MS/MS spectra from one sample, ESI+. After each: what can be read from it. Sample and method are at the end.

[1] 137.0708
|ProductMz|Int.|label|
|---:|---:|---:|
|92.0494|1|C6H6N+ (CH3NO lost)|
|94.0650|2|C6H8N+ (HNCO lost)|
|95.0603|1|C5H7N2+ (C2H2O lost)|
|96.0442|1|C5H6NO+ (C2H3N lost)|
|109.0759|2|C6H9N2+ (CO lost)|
|110.0599|1|C6H8NO+ (HCN lost)|
|119.0604|1|C7H7N2+ (H2O lost)|
|120.0807|5||
|127.0499|1||
|137.0708|100|precursor|
ID: Composition C7H9N2O+; not identified further. Estimated probability 1.00. It comes off at 30 s.

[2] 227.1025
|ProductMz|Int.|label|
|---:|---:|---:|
|84.0444|54|C4H6NO+|
|84.0809|3||
|112.0755|5|C6H10NO+|
|112.0868|10||
|116.0705|100|C5H10NO2+|
|125.0708|4|C6H9N2O+|
|140.0705|4||
|181.0970|45|C9H13N2O2+ (CH2O2 lost)|
|209.0920|56|C10H13N2O3+ (H2O lost)|
|227.1027|43|precursor|
ID: [M+H]+ of C10H14N2O4; a weak lead is PyroGlu-Pro, O=C1CCC(C(=O)N2CCCC2C(=O)O)N1 or something close to it. Estimated probability 0.53. It comes off at 32 s.
Possible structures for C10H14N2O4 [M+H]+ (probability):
  PyroGlu-Pro, O=C1CCC(C(=O)N2CCCC2C(=O)O)N1 0.53
  CC1=NC(C(=O)N2CCCC2C(=O)O)CO1 0.05
  Cyclo(Pro-Glu), O=C(O)CCC1NC(=O)C2CCCN2C1=O 0.03
  something else 0.39

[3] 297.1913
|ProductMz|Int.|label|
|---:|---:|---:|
|115.0865|6|C5H11N2O+|
|129.1021|100|C6H13N2O+|
|141.1021|19|C7H13N2O+|
|169.0970|14|C8H13N2O2+|
|169.1334|4|C9H17N2O+|
|200.1391|14|C9H18N3O2+ (C5H7NO lost)|
|210.1236|10|C10H16N3O2+ (C4H9NO lost)|
|226.1188|5|C10H16N3O3+ (C4H9N lost)|
|279.1808|3||
|297.1913|19|precursor|
ID: Ion formula probably C14H25N4O3+. Estimated probability 0.86. It comes off at 32 s.
Possible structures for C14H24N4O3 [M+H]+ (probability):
  CC1NC(=O)C(CCCCN)NC(=O)C2CCCN2C1=O 0.09
  CC1NC(=O)C2CCCN2C(=O)C(CCCN)N(C)C1=O (in silico) 0.05
  CC1NC(=O)C2CCCN2C(=O)C(CCCCN)NC1=O (in silico) 0.04
  something else 0.82

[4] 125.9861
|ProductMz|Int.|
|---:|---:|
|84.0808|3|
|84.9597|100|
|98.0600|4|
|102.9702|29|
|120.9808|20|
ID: Reads as calcium adduct ion (CaC3H4NO2+). Estimated probability 0.65. It comes off at 33 s.

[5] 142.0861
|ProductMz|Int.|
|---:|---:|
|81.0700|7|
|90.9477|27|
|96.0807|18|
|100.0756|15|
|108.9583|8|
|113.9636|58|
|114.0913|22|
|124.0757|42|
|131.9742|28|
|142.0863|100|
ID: Composition C7H12NO2+; not identified further. It comes off at 33 s.

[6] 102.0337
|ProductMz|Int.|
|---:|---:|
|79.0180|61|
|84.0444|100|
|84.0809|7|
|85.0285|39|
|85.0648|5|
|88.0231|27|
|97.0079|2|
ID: Formula: undetermined. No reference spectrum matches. It comes off at 35 s.

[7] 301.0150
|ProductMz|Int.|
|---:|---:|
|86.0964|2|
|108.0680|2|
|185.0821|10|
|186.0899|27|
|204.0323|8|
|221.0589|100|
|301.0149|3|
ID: Mass differences fit SO3 to 221.0589. Candidate ion formulas, none certain: C10H10ClN4O3S+, score 0.28. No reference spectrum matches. It comes off at 38 s.

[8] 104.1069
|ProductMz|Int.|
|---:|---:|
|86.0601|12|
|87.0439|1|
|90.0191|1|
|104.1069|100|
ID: Ion formula probably C5H14NO+. It comes off at 40 s.

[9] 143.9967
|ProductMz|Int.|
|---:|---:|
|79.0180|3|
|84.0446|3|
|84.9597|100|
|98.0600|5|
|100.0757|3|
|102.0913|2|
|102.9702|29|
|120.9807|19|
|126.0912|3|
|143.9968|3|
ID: Reads as calcium adduct ion (CaC3H6NO3+). Estimated probability 0.58. It comes off at 40 s.

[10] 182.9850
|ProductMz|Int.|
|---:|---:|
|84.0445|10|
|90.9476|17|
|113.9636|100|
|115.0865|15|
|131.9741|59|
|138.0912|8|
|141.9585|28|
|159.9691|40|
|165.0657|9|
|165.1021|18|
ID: Reads as iron adduct ion (FeC5H7N2O2+). Estimated probability 0.91. It comes off at 41 s.

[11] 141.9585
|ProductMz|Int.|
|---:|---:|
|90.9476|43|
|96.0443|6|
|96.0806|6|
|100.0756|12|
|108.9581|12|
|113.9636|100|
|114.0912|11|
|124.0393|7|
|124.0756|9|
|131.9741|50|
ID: Reads as iron adduct ion (FeC3H4NO2+). Estimated probability 0.97. It comes off at 42 s.

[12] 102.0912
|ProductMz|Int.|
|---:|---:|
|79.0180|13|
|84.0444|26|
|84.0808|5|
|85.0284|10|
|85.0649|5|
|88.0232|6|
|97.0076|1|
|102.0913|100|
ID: Composition C5H12NO+; not identified further. It comes off at 43 s.

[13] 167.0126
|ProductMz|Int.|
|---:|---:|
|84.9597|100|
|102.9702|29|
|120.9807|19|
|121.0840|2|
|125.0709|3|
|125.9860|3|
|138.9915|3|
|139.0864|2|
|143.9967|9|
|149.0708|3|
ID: Likely inorganic or metal-containing ion. Estimated probability 0.80. It comes off at 44 s.

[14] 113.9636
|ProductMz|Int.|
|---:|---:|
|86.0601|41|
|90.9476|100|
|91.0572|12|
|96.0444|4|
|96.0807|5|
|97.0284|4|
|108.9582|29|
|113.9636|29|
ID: Formula: undetermined. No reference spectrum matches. It comes off at 44 s.

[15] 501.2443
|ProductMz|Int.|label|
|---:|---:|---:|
|112.0868|18|C5H10N3+|
|136.0756|14|C8H10NO+|
|140.0816|8|C6H10N3O+|
|157.1083|10|C6H13N4O+|
|233.1284|7|C13H17N2O2+|
|275.1498|26||
|321.1552|14|C15H21N4O4+|
|338.1817|20|C15H24N5O4+|
|484.2186|11|C24H30N5O6+ (NH3 lost)|
|501.2451|100|precursor|
ID: Likely Arg-Tyr-Tyr, NC(N)=NCCCC(N)C(=O)NC(Cc1ccc(O)cc1)C(=O)NC(Cc1ccc(O)cc1)C(=O)O or a close isomer (C24H32N6O6, [M+H]+). Estimated probability 0.73. It comes off at 45 s.
Possible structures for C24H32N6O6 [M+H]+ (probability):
  Arg-Tyr-Tyr, NC(N)=NCCCC(N)C(=O)NC(Cc1ccc(O)cc1)C(=O)NC(Cc1ccc(O)cc1)C(=O)O 0.73
  Tyr-Arg-Tyr, NC(N)=NCCCC(NC(=O)C(N)Cc1ccc(O)cc1)C(=O)NC(Cc1ccc(O)cc1)C(=O)O 0.05
  something else 0.22

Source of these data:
Organism or sample type: Homo sapiens
MS platform: Q Exactive
Run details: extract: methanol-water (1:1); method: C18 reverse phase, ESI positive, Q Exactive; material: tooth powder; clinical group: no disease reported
Title: phase2 1000 teeth
